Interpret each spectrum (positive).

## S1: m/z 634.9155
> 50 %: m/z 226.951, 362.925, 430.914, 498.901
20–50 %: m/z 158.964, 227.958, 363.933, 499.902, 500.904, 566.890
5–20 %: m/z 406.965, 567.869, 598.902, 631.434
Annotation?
Reads as inorganic or metal-containing ion. RT 587 s.

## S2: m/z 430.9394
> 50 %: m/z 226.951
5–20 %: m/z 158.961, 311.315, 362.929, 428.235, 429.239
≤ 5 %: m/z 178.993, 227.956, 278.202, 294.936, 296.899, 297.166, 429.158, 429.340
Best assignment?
Reads as inorganic or metal-containing ion. RT 549 s.

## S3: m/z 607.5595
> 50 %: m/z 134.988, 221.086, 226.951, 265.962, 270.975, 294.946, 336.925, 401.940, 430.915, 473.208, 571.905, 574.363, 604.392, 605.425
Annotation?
Reads as inorganic or metal-containing ion. RT 592 s.

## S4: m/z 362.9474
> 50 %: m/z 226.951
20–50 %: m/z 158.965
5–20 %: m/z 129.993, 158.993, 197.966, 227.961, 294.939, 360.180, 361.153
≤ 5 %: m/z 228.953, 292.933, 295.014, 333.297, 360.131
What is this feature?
Reads as inorganic or metal-containing ion. A better scan would help confirm this. RT 595 s.

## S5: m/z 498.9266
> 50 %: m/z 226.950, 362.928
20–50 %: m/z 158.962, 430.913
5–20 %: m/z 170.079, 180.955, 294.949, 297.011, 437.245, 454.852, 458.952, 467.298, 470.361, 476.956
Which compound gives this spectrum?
Reads as inorganic or metal-containing ion. RT 597 s.

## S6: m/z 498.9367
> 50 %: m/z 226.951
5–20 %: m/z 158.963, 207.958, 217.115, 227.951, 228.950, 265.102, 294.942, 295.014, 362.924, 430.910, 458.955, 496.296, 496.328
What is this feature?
Reads as inorganic or metal-containing ion. RT 576 s.

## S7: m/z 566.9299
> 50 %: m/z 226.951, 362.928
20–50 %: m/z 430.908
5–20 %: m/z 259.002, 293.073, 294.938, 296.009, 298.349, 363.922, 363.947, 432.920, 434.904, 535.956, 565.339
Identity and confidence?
Reads as inorganic or metal-containing ion. RT 576 s.

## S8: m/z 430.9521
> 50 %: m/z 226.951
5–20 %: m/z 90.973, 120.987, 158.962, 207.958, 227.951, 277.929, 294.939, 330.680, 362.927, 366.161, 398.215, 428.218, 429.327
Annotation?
Reads as inorganic or metal-containing ion. RT 598 s.

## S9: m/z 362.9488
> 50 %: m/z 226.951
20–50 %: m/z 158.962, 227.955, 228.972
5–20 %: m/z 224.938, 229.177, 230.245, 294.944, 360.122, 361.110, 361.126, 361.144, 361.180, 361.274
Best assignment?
Reads as inorganic or metal-containing ion. A better scan would help confirm this. RT 548 s.

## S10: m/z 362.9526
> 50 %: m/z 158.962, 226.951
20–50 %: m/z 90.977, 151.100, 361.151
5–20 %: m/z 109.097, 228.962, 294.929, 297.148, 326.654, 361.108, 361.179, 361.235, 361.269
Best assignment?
Reads as inorganic or metal-containing ion. RT 575 s.

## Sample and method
Study organism: Homo sapiens
Mass spectrometer: maXis
Preparation in this study: Moist swabs (50% ethanol), extracted in ethanol-water (1:1); reverse-phase C18 LC, ESI positive, Bruker maXis Impact MS/MS.
Project: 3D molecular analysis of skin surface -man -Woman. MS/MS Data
